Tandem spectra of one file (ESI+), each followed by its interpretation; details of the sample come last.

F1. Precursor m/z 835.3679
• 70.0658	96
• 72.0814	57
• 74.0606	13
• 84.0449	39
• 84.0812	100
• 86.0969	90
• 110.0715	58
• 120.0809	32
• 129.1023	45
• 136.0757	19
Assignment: Fragments with one fitting formula: 120.0809 C8H10N+, 110.0715 C5H8N3+, 86.0969 C5H12N+, 84.0812 C5H10N+, 84.0449 C4H6NO+, 74.0606 C3H8NO+, 72.0814 C4H10N+, 70.0658 C4H8N+. Eluted at 362 s.

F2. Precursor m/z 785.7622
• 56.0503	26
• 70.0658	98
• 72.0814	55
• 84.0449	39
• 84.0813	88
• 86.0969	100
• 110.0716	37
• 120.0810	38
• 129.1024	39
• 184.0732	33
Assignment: Fragments with one fitting formula: 120.0810 C8H10N+, 110.0716 C5H8N3+, 86.0969 C5H12N+, 84.0813 C5H10N+, 84.0449 C4H6NO+, 72.0814 C4H10N+, 70.0658 C4H8N+, 56.0503 C3H6N+. Eluted at 363 s.

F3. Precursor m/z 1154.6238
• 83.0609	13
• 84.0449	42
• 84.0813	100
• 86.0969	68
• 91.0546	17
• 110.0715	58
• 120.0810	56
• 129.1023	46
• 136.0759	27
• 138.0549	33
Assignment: Fragments with one fitting formula: 120.0810 C8H10N+, 110.0715 C5H8N3+, 91.0546 C7H7+, 86.0969 C5H12N+, 84.0813 C5H10N+, 84.0449 C4H6NO+, 83.0609 C4H7N2+. Eluted at 364 s.

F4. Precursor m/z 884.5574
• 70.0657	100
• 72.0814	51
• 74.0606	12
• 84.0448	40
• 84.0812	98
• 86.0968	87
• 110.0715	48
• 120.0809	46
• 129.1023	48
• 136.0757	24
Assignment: Fragments with one fitting formula: 120.0809 C8H10N+, 110.0715 C5H8N3+, 86.0968 C5H12N+, 84.0812 C5H10N+, 84.0448 C4H6NO+, 74.0606 C3H8NO+, 72.0814 C4H10N+, 70.0657 C4H8N+. Eluted at 365 s.

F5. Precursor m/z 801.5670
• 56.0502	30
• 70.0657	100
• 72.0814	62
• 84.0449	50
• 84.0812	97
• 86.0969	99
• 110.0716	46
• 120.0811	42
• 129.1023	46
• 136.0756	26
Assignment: Fragments with one fitting formula: 120.0811 C8H10N+, 110.0716 C5H8N3+, 86.0969 C5H12N+, 84.0812 C5H10N+, 84.0449 C4H6NO+, 72.0814 C4H10N+, 70.0657 C4H8N+, 56.0502 C3H6N+. Eluted at 368 s.

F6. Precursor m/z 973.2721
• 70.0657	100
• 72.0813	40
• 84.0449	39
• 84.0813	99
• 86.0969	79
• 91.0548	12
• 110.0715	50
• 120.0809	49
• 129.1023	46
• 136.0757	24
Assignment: Fragments with one fitting formula: 120.0809 C8H10N+, 110.0715 C5H8N3+, 91.0548 C7H7+, 86.0969 C5H12N+, 84.0813 C5H10N+, 84.0449 C4H6NO+, 72.0813 C4H10N+, 70.0657 C4H8N+. Eluted at 369 s.

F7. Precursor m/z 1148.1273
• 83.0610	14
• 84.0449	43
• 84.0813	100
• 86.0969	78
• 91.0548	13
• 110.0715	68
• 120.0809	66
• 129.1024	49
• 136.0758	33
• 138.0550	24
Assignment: Fragments with one fitting formula: 120.0809 C8H10N+, 110.0715 C5H8N3+, 91.0548 C7H7+, 86.0969 C5H12N+, 84.0813 C5H10N+, 84.0449 C4H6NO+, 83.0610 C4H7N2+. Eluted at 369 s.

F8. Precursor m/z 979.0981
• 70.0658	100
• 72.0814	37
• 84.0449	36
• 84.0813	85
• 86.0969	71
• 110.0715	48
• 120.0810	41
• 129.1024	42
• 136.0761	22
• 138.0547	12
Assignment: Fragments with one fitting formula: 136.0761 C8H10NO+, 120.0810 C8H10N+, 110.0715 C5H8N3+, 86.0969 C5H12N+, 84.0813 C5H10N+, 84.0449 C4H6NO+, 72.0814 C4H10N+, 70.0658 C4H8N+. Eluted at 372 s.

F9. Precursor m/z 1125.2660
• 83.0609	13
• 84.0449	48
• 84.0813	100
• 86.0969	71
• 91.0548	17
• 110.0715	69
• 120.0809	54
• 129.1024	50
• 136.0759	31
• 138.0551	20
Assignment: Fragments with one fitting formula: 120.0809 C8H10N+, 110.0715 C5H8N3+, 91.0548 C7H7+, 86.0969 C5H12N+, 84.0813 C5H10N+, 84.0449 C4H6NO+, 83.0609 C4H7N2+. Eluted at 373 s.

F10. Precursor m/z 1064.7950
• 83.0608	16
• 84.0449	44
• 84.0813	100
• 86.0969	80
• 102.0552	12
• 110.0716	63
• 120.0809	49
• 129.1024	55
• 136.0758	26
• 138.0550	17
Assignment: Fragments with one fitting formula: 120.0809 C8H10N+, 110.0716 C5H8N3+, 102.0552 C4H8NO2+, 86.0969 C5H12N+, 84.0813 C5H10N+, 84.0449 C4H6NO+, 83.0608 C4H7N2+. Eluted at 373 s.

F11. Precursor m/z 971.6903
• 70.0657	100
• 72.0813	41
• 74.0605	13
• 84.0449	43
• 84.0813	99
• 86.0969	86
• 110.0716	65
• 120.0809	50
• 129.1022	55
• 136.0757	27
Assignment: Fragments with one fitting formula: 120.0809 C8H10N+, 110.0716 C5H8N3+, 86.0969 C5H12N+, 84.0813 C5H10N+, 84.0449 C4H6NO+, 74.0605 C3H8NO+, 72.0813 C4H10N+, 70.0657 C4H8N+. Eluted at 373 s.

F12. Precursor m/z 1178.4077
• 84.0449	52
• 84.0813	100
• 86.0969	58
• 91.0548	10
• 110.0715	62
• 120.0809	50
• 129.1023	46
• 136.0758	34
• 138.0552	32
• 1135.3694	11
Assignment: Fragments with one fitting formula: 120.0809 C8H10N+, 110.0715 C5H8N3+, 91.0548 C7H7+, 86.0969 C5H12N+, 84.0813 C5H10N+, 84.0449 C4H6NO+. Eluted at 377 s.

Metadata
Mass spectrometer: Q Exactive
Sample: method: C8 column, positive mode, Q Exactive; run type: blank
Title: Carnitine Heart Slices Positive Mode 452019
